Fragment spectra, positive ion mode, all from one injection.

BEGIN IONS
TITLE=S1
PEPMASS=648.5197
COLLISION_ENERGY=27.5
67.0543 100 C5H7+
81.0699 96 C6H9+
93.0697 76 C7H9+
95.0854 75 C7H11+
337.2715 67
79.0539 64 C6H7+
91.0539 48 C7H7+
105.0697 46 C8H9+
107.0853 40 C8H11+
55.0544 38 C4H7+
57.0336 34 C3H5O+
69.0698 33 C5H9+
109.1010 28 C8H13+
613.4819 27 C39H65O5+
END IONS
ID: Tentative composition C39H70NO6+.

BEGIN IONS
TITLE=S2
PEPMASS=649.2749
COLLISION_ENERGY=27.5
177.0542 100 C10H9O3+
145.0282 73 C9H5O2+
265.1539 37 C14H21N2O3+
167.0698 23 C9H11O3+
117.0332 21 C8H5O+
231.0646 15 C13H11O4+
107.0489 13 C7H7O+
72.0806 10 C4H10N+
473.2274 10 C25H33N2O7+
149.0594 9 C9H9O2+
79.0540 7 C6H7+
175.0749 7 C11H11O2+
248.1275 6 C14H18NO3+
89.0383 6 C7H5+
END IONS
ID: C35H41N2O10+; most likely C35H40N2O10 as [M+H]+. No structure assigned.

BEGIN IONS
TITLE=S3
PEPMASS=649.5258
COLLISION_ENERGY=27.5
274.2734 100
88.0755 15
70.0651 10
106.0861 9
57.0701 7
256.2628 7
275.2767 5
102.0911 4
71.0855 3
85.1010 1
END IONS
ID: Fragments with one fitting formula: 106.0861 C4H12NO2+, 88.0755 C4H10NO+, 70.0651 C4H8N+, 57.0701 C4H9+. Candidate ion formulas, none certain: C37H69N4O5+ (93% of fragment height). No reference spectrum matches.

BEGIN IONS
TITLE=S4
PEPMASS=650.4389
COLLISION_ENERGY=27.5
184.0731 100 C5H15NO4P+
86.0963 47 C5H12N+
124.9996 33 C2H6O4P+
650.4421 11 C33H65NO9P+ (precursor)
60.0809 10 C3H10N+
71.0730 4
98.9840 3
104.1069 2
67.0541 2
143.0106 2
END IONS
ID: Probably PC 25:1;O, C33H65NO9P, as [M]+.

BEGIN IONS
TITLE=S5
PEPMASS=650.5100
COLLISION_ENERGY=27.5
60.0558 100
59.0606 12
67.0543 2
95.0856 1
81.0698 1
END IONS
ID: Fragments with one fitting formula: 59.0606 C2H7N2+. Candidate ion formulas, none certain: C37H68N3O6+ (100% of fragment height). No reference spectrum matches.

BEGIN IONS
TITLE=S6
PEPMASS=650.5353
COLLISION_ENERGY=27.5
67.0543 100 C5H7+
81.0697 90 C6H9+
95.0853 77 C7H11+
93.0697 54 C7H9+
79.0541 51 C6H7+
337.2733 46 C21H37O3+
615.4977 35 C39H67O5+
69.0699 30 C5H9+
107.0854 30 C8H11+
55.0545 30 C4H7+
91.0540 29 C7H7+
105.0698 28 C8H9+
335.2572 26 C21H35O3+
121.1009 21 C9H13+
END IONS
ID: Tentative composition C39H72NO6+.

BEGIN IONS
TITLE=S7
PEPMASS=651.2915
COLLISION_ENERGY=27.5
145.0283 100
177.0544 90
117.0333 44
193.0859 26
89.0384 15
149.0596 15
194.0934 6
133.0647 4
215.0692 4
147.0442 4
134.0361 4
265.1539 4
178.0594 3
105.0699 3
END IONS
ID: Fragments with one fitting formula: 89.0384 C7H5+. Candidate ion formulas, none certain: C35H43N2O10+ (97% of fragment height). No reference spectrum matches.

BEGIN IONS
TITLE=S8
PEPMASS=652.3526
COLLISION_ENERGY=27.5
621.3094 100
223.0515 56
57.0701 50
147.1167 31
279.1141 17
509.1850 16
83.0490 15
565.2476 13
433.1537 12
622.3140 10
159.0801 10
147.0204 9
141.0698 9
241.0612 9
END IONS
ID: Precursor loses CH5N to 621.3094. Fragments with one fitting formula: 147.1167 C11H15+, 141.0698 C11H9+, 83.0490 C5H7O+, 57.0701 C4H9+. No confident formula. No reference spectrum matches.

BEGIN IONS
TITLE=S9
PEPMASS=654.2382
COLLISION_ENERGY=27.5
124.0391 100 C6H6NO2+
106.0286 62 C6H4NO+
268.0808 35 C12H14NO6+
81.0333 18 C5H5O+
564.1699 17 C26H30NO13+
107.0489 15 C7H7O+
250.0704 13 C12H12NO5+
85.0282 11 C4H5O2+
69.0334 11 C4H5O+
109.0283 11 C6H5O2+
78.0336 10 C5H4N+
430.1339 8 C18H24NO11+
96.0441 8 C5H6NO+
97.0283 7 C5H5O2+
END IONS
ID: Tentative composition C30H40NO15+.
Possible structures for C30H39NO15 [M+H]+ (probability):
COC1OC2COC(c3ccccc3)OC2C(OC2OC(COC(C)=O)C(OC(C)=O)C(OC(C)=O)C2OC(C)=O)C1NC(C)=O (19%)
none of these (81%)

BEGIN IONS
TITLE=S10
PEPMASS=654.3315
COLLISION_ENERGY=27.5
637.3041 100 C33H51O8P2+
337.0229 56 C11H15O8P2+
581.2416 53 C29H43O8P2+
83.0490 45 C5H7O+
57.0701 41 C4H9+
147.1167 39 C11H15+
393.0849 26 C15H23O8P2+
525.1787 21 C25H35O8P2+
638.3093 13
469.1163 12 C21H27O8P2+
239.0466 9 C11H12O4P+
91.0541 9 C7H7+
141.0702 9 C11H9+
175.0151 7 C6H8O4P+
END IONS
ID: Tentatively CC(C)(C)c1ccc(OP2(=O)OCC3(CO2)COP(=O)(Oc2ccc(C(C)(C)C)cc2C(C)(C)C)OC3)c(C(C)(C)C)c1 (C33H50O8P2, [M+NH4]+).
Possible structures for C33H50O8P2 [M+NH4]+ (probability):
CC(C)(C)c1ccc(OP2(=O)OCC3(CO2)COP(=O)(Oc2ccc(C(C)(C)C)cc2C(C)(C)C)OC3)c(C(C)(C)C)c1 (51%)
none of these (49%)

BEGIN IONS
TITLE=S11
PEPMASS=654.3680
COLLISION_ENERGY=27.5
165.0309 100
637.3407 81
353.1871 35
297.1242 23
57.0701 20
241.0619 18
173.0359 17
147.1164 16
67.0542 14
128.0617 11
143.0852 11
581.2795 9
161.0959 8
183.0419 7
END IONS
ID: Precursor loses NH3 to 637.3407. Fragments with one fitting formula: 147.1164 C11H15+, 143.0852 C11H11+, 67.0542 C5H7+, 57.0701 C4H9+. No confident formula. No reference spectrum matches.

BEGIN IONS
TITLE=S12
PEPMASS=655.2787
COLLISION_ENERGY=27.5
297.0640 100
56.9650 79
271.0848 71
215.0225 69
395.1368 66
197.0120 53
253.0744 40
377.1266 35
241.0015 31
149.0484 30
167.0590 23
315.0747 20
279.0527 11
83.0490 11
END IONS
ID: Fragments with one fitting formula: 83.0490 C5H7O+. No confident formula. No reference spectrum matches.

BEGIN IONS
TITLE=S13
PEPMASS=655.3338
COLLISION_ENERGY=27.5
655.3325 100 C34H47N4O9+ (precursor)
265.0854 90 C17H13O3+
120.0569 79 C8H8O+•
119.0490 78 C8H7O+
155.1177 37 C8H15N2O+
91.0541 36 C7H7+
112.1120 22 C7H14N+
146.0361 19 C9H6O2+•
84.0807 15 C5H10N+
251.0696 15 C16H11O3+
145.0284 14 C9H5O2+
100.0754 12 C5H10NO+
493.2799 10 C28H37N4O4+
229.2020 8 C11H25N4O+
END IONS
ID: C34H47N4O9+; most likely C34H46N4O9 as [M+H]+. No structure assigned.

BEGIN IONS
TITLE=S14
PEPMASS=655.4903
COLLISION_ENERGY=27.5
655.4891 100 C39H68NaO6+ (precursor)
67.0542 4 C5H7+
81.0697 4 C6H9+
95.0851 3 C7H11+
319.2234 1 C18H32NaO3+
55.0544 1 C4H7+
69.0697 1 C5H9+
93.0697 1 C7H9+
79.0543 1 C6H7+
83.0854 1 C6H11+
119.0856 1 C9H11+
121.1008 1 C9H13+
301.2098 1
123.1174 1 C9H15+
END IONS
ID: Tentative composition C39H68NaO6+.

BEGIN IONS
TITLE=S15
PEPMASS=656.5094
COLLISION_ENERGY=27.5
277.2156 100 C18H29O2+
295.2262 97 C18H31O3+
93.0697 60 C7H9+
67.0543 60 C5H7+
81.0697 56 C6H9+
95.0853 45 C7H11+
79.0541 43 C6H7+
95.0489 32 C6H7O+
121.1010 31 C9H13+
69.0699 30 C5H9+
55.0545 29 C4H7+
81.0334 29 C5H5O+
107.0854 26 C8H11+
109.1011 26 C8H13+
END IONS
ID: C37H70NO8+; most likely C37H66O8 as [M+NH4]+. No structure assigned.

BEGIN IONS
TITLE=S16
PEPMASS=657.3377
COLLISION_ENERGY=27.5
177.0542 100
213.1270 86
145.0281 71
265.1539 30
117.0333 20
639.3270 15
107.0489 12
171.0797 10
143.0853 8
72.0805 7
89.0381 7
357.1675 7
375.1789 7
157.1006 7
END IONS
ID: Precursor loses H2O to 639.3270. Candidate ion formulas, none certain: C35H49N2O10+ (97% of fragment height). Top candidate: [M+H]+ of C35H48N2O10. Under C35H49N2O10+: main product ions: 639.3270 C35H47N2O9+, 375.1789 C21H27O6+, 265.1539 C14H21N2O3+, 213.1270 C15H17O+, 177.0542 C10H9O3+, 171.0797 C12H11O+, 157.1006 C12H13+, 145.0281 C9H5O2+, 143.0853 C11H11+, 117.0333 C8H5O+, 107.0489 C7H7O+, 89.0381 C7H5+, 72.0805 C4H10N+. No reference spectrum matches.

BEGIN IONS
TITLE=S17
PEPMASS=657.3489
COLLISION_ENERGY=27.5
147.0438 100 C9H7O2+
657.3478 39 C34H49N4O9+ (precursor)
119.0489 19 C8H7O+
204.1016 14 C12H14NO2+
112.1118 11 C7H14N+
84.0806 6 C5H10N+
91.0540 6 C7H7+
129.1384 6 C7H17N2+
155.1176 4
203.1178 4
107.0489 4
98.0962 3
275.1750 3
148.0469 2
END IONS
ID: Tentative composition C34H49N4O9+.
Possible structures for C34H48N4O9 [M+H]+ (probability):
O=C1CC(c2ccc(O)cc2)NCCCNCCCCN(C(=O)C=Cc2ccc(OC3OC(CO)C(O)C(O)C3O)cc2)CCCN1 (in silico) (11%)
O=C1CC(c2ccc(OC3OC(CO)C(O)C(O)C3O)cc2)NCCCNCCCCN(C(=O)C=Cc2ccc(O)cc2)CCCN1 (in silico) (3%)
none of these (86%)

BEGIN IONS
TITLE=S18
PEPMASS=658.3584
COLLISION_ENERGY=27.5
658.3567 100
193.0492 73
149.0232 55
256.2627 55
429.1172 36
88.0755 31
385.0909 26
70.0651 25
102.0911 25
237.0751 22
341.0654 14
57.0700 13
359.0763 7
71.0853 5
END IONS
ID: Candidate ion formulas, none certain: C36H52NO10+ (97% of fragment height). Under C36H52NO10+: fragments: 429.1172 C22H21O9+, 385.0909 C20H17O8+, 359.0763 C18H15O8+, 341.0654 C18H13O7+, 256.2627 C16H34NO+, 237.0751 C12H13O5+, 193.0492 C10H9O4+, 149.0232 C8H5O3+, 71.0853 C5H11+, 57.0700 C4H9+. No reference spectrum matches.

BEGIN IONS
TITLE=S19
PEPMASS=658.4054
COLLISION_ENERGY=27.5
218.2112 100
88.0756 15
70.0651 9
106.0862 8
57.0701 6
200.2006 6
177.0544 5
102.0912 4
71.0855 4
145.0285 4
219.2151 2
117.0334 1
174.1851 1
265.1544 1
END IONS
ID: Fragments with one fitting formula: 106.0862 C4H12NO2+, 88.0756 C4H10NO+, 70.0651 C4H8N+, 57.0701 C4H9+. Candidate ion formulas, none certain: C36H56N3O8+ (96% of fragment height). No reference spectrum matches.

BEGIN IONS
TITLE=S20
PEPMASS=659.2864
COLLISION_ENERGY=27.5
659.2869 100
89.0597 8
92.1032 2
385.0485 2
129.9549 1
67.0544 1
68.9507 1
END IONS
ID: Fragments with one fitting formula: 89.0597 C4H9O2+, 67.0544 C5H7+. No confident formula. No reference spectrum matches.

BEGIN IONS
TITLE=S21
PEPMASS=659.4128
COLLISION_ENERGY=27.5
659.4117 100 C36H60NaO9+ (precursor)
629.3653 4 C34H54NaO9+
560.4746 1
181.2127 1
280.0187 1 C10H9NaO8+•
END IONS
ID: Tentative composition C36H60NaO9+.

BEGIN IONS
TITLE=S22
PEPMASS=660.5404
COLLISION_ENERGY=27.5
507.4022 100
81.0697 90 C6H9+
313.2731 83 C19H37O3+
67.0542 77 C5H7+
57.0701 71 C4H9+
71.0854 62 C5H11+
95.0853 54 C7H11+
93.0698 47 C7H9+
83.0853 40 C6H11+
269.1743 40 C15H25O4+
55.0545 39 C4H7+
69.0698 37 C5H9+
109.1010 35 C8H13+
107.0853 35 C8H11+
END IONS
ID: Composition C37H74NO8+; not identified further.

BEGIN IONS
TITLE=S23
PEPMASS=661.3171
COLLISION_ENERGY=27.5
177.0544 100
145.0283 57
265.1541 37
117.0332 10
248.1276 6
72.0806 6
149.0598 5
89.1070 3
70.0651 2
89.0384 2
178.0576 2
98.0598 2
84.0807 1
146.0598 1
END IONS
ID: Fragments with one fitting formula: 72.0806 C4H10N+. Candidate ion formulas, none certain: C30H49N2O14+ (100% of fragment height). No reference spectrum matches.

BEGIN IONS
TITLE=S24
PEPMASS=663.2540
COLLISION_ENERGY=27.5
145.0282 100 C9H5O2+
177.0543 99 C10H9O3+
117.0333 50 C8H5O+
469.1959 22 C25H29N2O7+
72.0807 17 C4H10N+
149.0596 16 C9H9O2+
286.0701 16 C15H12NO5+
89.0383 13 C7H5+
328.1169 8 C18H18NO5+
487.2068 7 C25H31N2O8+
231.0646 7 C13H11O4+
321.0749 6 C19H13O5+
353.1022 6 C20H17O6+
147.0436 5 C9H7O2+
END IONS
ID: Tentative composition C35H39N2O11+.

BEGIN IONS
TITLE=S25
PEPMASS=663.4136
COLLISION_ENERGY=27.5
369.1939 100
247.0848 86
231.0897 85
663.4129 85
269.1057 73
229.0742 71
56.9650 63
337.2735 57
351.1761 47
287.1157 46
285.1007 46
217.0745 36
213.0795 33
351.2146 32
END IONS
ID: No confident formula. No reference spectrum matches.

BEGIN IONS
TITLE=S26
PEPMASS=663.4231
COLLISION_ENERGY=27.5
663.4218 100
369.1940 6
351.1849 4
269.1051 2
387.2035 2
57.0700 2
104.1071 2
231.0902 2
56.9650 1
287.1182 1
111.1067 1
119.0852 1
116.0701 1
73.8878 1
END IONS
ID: Fragments with one fitting formula: 119.0852 C9H11+, 116.0701 C5H10NO2+, 104.1071 C5H14NO+, 57.0700 C4H9+. No confident formula. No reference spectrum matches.

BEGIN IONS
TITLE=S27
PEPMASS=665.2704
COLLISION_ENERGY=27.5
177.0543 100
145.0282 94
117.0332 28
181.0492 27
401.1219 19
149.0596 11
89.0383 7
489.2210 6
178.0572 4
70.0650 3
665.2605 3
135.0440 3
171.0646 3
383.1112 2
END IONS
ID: Fragments with one fitting formula: 89.0383 C7H5+. Candidate ion formulas, none certain: C35H41N2O11+ (97% of fragment height). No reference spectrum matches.

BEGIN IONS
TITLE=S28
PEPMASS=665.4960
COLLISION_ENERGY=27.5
665.4955 100 C37H70NaO8+ (precursor)
353.2301 9 C18H34NaO5+
59.0605 6
409.2549 5 C21H38NaO6+
60.0558 4
67.0543 4 C5H7+
81.0699 3 C6H9+
95.0853 3 C7H11+
57.0700 3 C4H9+
79.0542 2 C6H7+
71.0855 1 C5H11+
109.1009 1 C8H13+
57.0337 1 C3H5O+
69.0700 1 C5H9+
END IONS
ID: Tentative composition C37H70NaO8+. This spectrum alone may not be enough to confirm it.

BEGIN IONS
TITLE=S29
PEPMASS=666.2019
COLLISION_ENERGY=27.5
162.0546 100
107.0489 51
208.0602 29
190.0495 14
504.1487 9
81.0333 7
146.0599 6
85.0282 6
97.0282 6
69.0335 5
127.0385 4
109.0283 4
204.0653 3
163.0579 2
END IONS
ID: Candidate ion formulas, none certain: C30H36NO16+ (97% of fragment height). Top candidate: [M+NH4]+ of C30H32O16. Under C30H36NO16+: peaks explained: 504.1487 C24H26NO11+, 208.0602 C10H10NO4+, 190.0495 C10H8NO3+, 162.0546 C9H8NO2+, 107.0489 C7H7O+, 97.0282 C5H5O2+, 85.0282 C4H5O2+, 81.0333 C5H5O+, 69.0335 C4H5O+. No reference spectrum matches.

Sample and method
Study organism: Zea mays
Mass spectrometer: Q Exactive
Study: Reference metabolome of Zea mays, several tissues, redundant spectra removed
